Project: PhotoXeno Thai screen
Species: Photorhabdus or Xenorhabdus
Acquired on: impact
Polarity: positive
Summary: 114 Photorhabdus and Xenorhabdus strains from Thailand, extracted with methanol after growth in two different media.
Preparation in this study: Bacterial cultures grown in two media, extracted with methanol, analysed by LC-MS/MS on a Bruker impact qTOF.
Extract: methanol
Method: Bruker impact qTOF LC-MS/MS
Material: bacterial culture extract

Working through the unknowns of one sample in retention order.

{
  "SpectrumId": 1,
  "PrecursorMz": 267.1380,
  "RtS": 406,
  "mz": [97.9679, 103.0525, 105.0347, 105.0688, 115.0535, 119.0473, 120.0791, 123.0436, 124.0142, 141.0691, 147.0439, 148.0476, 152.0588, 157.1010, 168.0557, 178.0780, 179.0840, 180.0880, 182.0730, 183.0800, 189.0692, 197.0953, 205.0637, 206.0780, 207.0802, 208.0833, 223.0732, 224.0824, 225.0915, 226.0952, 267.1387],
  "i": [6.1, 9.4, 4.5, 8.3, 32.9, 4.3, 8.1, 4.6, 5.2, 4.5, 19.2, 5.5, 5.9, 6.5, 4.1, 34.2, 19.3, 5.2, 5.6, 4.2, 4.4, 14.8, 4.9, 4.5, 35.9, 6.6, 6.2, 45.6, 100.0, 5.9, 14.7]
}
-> Likely calcium adduct ion: CaC15H24Na+. Confidence 0.63.

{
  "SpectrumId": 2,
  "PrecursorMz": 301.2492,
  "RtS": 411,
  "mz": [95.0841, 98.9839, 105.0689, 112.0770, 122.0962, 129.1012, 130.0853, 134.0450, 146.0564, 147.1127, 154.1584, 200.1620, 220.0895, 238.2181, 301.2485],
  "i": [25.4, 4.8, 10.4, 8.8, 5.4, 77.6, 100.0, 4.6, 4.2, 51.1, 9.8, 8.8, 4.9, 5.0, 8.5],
  "ion": ["C7H11+", "", "C8H9+ (loss of C8H24N2O3)", "", "C8H12N+ (loss of C8H21NO3)", "C6H13N2O+ (loss of C10H20O2)", "C6H12NO2+ (loss of C10H21NO)", "", "", "C6H15N2O2+ (loss of C10H18O)", "C10H20N+ (loss of C6H13NO3)", "C11H22NO2+ (loss of C5H11NO)", "", "", "precursor"]
}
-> Likely Lys-C10:0, CCCCCCCCCC(=O)NC(CCCCN)C(=O)O (C16H32N2O3, [M+H]+). Likely class: Carboxylic acids and derivatives. Confidence 0.73.
Possible structures for C16H32N2O3 [M+H]+ (probability): Lys-C10:0, CCCCCCCCCC(=O)NC(CCCCN)C(=O)O, p=73% | none of these, p=27%

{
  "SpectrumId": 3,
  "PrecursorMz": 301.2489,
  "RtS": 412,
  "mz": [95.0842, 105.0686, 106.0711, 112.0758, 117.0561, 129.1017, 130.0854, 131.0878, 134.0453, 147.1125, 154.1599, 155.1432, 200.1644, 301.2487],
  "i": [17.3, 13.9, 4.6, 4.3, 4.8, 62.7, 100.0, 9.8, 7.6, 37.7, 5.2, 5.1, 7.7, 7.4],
  "ion": ["C7H11+", "C8H9+ (loss of C8H24N2O3)", "", "C6H10NO+ (loss of C10H23NO2)", "", "C6H13N2O+ (loss of C10H20O2)", "C6H12NO2+ (loss of C10H21NO)", "", "", "C6H15N2O2+ (loss of C10H18O)", "C10H20N+ (loss of C6H13NO3)", "C10H19O+ (loss of C6H14N2O2)", "C11H22NO2+ (loss of C5H11NO)", "precursor"]
}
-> C16H33N2O3+; most likely C16H32N2O3 as [M+H]+. No structure assigned. Likely class: Carboxylic acids and derivatives. Confidence 0.96.
Possible structures for C16H32N2O3 [M+H]+ (probability): Lys-C10:0, CCCCCCCCCC(=O)NC(CCCCN)C(=O)O, p=30% | none of these, p=70%

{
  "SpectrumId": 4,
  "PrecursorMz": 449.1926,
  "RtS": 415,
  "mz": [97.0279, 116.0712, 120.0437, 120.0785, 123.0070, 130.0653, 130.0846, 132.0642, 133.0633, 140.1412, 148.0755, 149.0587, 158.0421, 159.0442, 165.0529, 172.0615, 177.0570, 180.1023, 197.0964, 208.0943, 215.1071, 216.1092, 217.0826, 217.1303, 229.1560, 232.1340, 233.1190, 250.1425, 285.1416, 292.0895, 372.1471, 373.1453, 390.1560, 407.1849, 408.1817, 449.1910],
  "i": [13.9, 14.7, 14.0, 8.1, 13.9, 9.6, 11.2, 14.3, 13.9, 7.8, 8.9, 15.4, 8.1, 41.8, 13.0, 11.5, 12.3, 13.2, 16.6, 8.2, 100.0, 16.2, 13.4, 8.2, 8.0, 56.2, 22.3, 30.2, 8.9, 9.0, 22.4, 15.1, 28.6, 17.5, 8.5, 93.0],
  "ion": ["C5H5O2+", "C5H10NO2+", "C7H6NO+", "", "", "C9H8N+", "C6H12NO2+", "C5H10NO3+", "C9H9O+", "C9H18N+", "C9H10NO+", "C9H9O2+", "C6H8NO4+", "C10H7O2+", "C9H9O3+", "", "", "C10H14NO2+", "C14H13O+", "C11H14NO3+", "C14H15O2+", "", "", "C13H17N2O+", "", "C14H18NO2+", "", "C14H20NO3+ (loss of C8H9NO5)", "C13H21N2O5+ (loss of C9H8O3)", "", "", "", "C20H24NO7+ (loss of C2H5NO)", "", "", "precursor"]
}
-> [M+H]+ of C22H28N2O8; a weak lead is CC(=O)NC1CC(=O)OC1C(O)C(=O)NC(CC(C)C)C1Cc2cccc(O)c2C(=O)O1 or something close to it. Confidence 0.51.
Possible structures for C22H28N2O8 [M+H]+ (probability): CC(=O)NC1CC(=O)OC1C(O)C(=O)NC(CC(C)C)C1Cc2cccc(O)c2C(=O)O1, p=42% | none of these, p=58%

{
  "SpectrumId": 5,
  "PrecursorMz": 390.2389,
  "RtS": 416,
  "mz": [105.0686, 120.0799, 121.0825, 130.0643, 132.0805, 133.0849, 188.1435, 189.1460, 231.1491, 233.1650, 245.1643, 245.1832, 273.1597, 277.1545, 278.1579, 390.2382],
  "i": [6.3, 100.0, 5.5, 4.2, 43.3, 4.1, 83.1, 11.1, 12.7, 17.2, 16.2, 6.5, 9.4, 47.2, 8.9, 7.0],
  "ion": ["C8H9+", "", "", "C9H8N+", "C9H10N+", "", "C13H18N+", "", "C14H19N2O+ (loss of C7H13NO3)", "C14H21N2O+ (loss of C7H11NO3)", "C15H21N2O+ (loss of C6H11NO3)", "C12H25N2O3+ (loss of C9H7NO)", "C16H21N2O2+ (loss of C5H11NO2)", "", "", "precursor"]
}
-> Tentative composition C21H32N3O4+. Confidence 0.78.

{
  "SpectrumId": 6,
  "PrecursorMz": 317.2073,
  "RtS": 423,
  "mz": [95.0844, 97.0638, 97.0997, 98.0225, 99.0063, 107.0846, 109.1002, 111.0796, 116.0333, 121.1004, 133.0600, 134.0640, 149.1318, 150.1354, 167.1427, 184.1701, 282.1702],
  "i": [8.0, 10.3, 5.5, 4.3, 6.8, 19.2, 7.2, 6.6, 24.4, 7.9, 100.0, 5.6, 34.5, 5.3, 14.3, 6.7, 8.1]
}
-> Formula candidates: C15H29N2O5+, score 0.58. The first would be C15H28N2O5 as [M+H]+. Assuming C15H29N2O5+: assigned ions: 282.1702 C15H24NO4+, 184.1701 C11H22NO+, 167.1427 C11H19O+, 149.1318 C11H17+, 133.0600 C4H9N2O3+, 121.1004 C9H13+, 116.0333 C4H6NO3+, 111.0796 C7H11O+, 109.1002 C8H13+, 107.0846 C8H11+, 99.0063 C4H3O3+, 98.0225 C4H4NO2+, 97.0997 C7H13+, 97.0638 C6H9O+, 95.0844 C7H11+.

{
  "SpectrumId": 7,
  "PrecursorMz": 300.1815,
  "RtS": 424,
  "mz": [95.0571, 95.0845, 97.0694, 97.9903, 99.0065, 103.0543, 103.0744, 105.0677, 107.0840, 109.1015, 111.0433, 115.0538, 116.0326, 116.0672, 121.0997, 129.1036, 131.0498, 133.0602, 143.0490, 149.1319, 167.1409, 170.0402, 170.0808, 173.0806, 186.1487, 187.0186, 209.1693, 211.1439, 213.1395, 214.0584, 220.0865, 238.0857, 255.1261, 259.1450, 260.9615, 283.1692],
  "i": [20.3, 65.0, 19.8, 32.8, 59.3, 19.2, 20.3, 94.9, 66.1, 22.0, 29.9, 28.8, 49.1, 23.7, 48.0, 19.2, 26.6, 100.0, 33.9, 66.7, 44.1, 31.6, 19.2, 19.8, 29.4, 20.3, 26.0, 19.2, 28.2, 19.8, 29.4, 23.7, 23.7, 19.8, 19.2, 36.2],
  "ion": ["", "C7H11+", "", "", "C4H3O3+", "C8H7+ (loss of C7H19NO5)", "C5H11O2+ (loss of C10H15NO3)", "C8H9+ (loss of C7H17NO5)", "C8H11+ (loss of C7H15NO5)", "C8H13+ (loss of C7H13NO5)", "C6H7O2+ (loss of C9H19NO3)", "C9H7+ (loss of C6H19NO5)", "C4H6NO3+ (loss of C11H20O2)", "", "C9H13+ (loss of C6H13NO5)", "", "C9H7O+ (loss of C6H19NO4)", "", "C10H7O+ (loss of C5H19NO4)", "C11H17+ (loss of C4H9NO5)", "C11H19O+ (loss of C4H7NO4)", "", "C8H12NO3+ (loss of C7H14O2)", "C8H13O4+ (loss of C7H13NO)", "C10H20NO2+ (loss of C5H6O3)", "", "", "", "", "", "", "", "", "", "", ""]
}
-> Tentative composition C15H26NO5+. A better scan would help confirm this. Confidence 0.57.

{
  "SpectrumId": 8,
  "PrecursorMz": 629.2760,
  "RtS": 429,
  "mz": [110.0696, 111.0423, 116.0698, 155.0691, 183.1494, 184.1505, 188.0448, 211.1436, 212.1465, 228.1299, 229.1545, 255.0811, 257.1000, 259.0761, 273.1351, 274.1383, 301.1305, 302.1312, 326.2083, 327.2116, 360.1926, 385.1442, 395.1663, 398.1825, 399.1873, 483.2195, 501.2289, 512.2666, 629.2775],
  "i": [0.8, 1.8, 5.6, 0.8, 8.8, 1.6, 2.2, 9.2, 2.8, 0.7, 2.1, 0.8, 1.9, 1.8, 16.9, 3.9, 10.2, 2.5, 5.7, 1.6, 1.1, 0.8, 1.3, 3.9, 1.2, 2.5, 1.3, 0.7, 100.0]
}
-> Precursor loses C6H10O4 to 483.2195. Low-mass fragments fit 116.0698 C5H10NO2+.

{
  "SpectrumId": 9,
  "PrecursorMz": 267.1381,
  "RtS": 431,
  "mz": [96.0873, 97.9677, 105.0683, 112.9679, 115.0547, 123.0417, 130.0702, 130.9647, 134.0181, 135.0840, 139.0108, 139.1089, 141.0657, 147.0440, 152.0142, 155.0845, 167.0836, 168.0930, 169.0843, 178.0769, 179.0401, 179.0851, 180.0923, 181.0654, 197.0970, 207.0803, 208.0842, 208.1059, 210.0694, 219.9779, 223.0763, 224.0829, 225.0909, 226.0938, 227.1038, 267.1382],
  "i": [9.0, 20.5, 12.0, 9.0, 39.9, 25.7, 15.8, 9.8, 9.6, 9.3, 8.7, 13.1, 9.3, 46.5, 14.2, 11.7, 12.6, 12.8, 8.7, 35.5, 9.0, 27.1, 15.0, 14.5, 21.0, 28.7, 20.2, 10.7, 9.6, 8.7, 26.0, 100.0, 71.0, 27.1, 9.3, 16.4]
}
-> Likely calcium adduct ion: CaC15H24Na+. Confidence 0.63.

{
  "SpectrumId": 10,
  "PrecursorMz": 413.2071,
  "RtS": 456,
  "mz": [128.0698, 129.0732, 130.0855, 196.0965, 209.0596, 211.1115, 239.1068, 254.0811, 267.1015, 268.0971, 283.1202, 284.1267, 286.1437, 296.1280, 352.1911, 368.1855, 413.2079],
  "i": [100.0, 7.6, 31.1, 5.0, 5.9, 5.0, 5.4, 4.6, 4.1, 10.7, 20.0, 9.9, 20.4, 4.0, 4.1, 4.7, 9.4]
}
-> Formula candidates: C20H33N2O5S+, score 0.51; C23H29N2O5+, score 0.47. The first would be C20H32N2O5S as [M+H]+. Assuming C20H33N2O5S+: peaks explained: 368.1855 C19H30NO4S+, 352.1911 C19H30NO3S+, 296.1280 C15H22NO3S+, 268.0971 C13H18NO3S+, 254.0811 C12H16NO3S+, 196.0965 C10H14NO3+, 130.0855 C6H12NO2+, 128.0698 C6H10NO2+.

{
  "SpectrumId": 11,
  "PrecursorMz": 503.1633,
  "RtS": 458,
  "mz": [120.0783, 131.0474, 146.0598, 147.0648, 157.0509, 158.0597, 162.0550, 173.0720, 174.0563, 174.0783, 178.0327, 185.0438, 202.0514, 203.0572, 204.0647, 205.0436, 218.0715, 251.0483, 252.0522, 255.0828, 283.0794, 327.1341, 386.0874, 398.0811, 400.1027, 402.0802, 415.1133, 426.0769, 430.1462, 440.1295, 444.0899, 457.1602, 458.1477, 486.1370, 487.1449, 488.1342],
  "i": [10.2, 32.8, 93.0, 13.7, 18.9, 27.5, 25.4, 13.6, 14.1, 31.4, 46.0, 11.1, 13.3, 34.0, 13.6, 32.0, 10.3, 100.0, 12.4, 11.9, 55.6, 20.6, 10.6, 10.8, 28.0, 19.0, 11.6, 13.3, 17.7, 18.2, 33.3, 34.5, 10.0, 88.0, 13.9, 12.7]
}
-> Likely calcium adduct ion: CaC18H34NO11Na+. Confidence 0.50.

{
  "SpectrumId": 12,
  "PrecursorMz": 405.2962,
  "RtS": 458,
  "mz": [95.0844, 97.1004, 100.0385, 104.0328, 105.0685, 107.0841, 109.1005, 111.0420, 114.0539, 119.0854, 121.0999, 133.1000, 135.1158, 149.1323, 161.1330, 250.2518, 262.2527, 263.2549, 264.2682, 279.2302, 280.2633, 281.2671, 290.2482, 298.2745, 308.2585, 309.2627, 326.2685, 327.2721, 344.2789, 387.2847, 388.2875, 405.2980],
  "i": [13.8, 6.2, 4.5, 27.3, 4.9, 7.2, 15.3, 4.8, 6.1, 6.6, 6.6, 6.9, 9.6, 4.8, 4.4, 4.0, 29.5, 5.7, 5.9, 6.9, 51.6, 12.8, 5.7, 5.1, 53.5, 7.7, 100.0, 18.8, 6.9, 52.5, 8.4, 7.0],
  "ion": ["C7H11+", "C7H13+", "C4H6NO2+", "C3H6NO3+", "C8H9+", "C8H11+", "C8H13+", "C6H7O2+", "C5H8NO2+", "C9H11+", "C9H13+", "C10H13+", "C10H15+", "C11H17+", "C12H17+", "C17H32N+ (loss of C3H9NO6)", "C18H32N+ (loss of C2H9NO6)", "", "C18H34N+ (loss of C2H7NO6)", "C18H31O2+ (loss of C2H10N2O4)", "C18H34NO+ (loss of C2H7NO5)", "", "C19H32NO+ (loss of CH9NO5)", "C18H36NO2+ (loss of C2H5NO4)", "C19H34NO2+ (loss of CH7NO4)", "", "C19H36NO3+ (loss of CH5NO3)", "", "C19H38NO4+ (loss of CH3NO2)", "C20H39N2O5+ (loss of H2O)", "", "precursor"]
}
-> C20H41N2O6+; most likely C20H40N2O6 as [M+H]+. No structure assigned. Confidence 0.77.

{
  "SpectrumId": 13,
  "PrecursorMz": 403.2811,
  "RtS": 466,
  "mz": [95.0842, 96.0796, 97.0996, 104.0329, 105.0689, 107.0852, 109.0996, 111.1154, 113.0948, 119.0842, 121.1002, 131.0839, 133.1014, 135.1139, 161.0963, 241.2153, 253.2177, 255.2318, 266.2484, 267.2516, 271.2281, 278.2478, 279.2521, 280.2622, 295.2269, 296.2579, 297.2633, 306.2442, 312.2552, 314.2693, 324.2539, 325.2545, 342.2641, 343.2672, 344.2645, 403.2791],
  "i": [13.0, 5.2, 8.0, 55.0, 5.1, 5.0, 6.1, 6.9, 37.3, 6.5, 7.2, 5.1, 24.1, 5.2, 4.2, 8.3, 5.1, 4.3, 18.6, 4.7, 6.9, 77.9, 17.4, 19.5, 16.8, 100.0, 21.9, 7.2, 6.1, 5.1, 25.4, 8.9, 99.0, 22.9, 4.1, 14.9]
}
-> Low-mass fragments fit 111.1154 C8H15+, 104.0329 C3H6NO3+, 97.0996 C7H13+.

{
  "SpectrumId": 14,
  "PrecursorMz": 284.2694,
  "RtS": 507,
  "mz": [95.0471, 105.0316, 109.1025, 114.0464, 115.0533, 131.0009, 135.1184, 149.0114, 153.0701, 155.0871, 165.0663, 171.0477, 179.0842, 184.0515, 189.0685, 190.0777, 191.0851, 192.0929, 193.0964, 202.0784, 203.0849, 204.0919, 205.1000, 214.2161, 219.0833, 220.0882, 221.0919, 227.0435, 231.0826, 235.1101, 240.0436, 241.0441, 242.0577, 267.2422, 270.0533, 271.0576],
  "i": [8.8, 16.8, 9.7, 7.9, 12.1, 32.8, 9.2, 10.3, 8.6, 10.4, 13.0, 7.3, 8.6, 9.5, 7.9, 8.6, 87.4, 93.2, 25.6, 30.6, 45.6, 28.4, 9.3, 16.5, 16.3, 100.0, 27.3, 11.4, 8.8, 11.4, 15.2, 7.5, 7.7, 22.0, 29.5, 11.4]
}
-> Precursor loses NH3 to 267.2422.

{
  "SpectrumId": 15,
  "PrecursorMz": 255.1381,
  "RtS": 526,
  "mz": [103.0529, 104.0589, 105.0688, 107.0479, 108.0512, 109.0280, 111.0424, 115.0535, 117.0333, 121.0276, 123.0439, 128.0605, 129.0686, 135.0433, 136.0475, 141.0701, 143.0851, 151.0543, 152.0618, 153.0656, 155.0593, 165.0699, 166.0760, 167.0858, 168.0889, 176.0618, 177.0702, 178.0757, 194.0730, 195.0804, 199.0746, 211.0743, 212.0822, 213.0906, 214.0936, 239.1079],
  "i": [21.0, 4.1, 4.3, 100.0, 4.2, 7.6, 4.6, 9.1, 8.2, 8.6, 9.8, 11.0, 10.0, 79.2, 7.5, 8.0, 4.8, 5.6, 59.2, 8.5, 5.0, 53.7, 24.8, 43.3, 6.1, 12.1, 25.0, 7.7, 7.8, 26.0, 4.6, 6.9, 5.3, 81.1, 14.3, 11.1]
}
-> Likely calcium adduct ion: CaC14H24Na+. Confidence 0.52.

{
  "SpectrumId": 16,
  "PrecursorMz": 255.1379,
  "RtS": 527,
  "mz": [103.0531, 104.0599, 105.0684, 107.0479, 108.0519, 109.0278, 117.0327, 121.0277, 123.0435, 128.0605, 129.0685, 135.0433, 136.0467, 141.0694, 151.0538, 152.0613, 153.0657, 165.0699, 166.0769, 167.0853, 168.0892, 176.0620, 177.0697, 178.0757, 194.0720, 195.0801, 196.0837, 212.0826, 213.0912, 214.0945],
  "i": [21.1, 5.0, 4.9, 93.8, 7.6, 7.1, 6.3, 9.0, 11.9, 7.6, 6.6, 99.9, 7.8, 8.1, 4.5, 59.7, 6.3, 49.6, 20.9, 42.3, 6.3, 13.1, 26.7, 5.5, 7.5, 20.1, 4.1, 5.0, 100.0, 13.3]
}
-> Likely calcium adduct ion: CaC14H24Na+. Confidence 0.52.
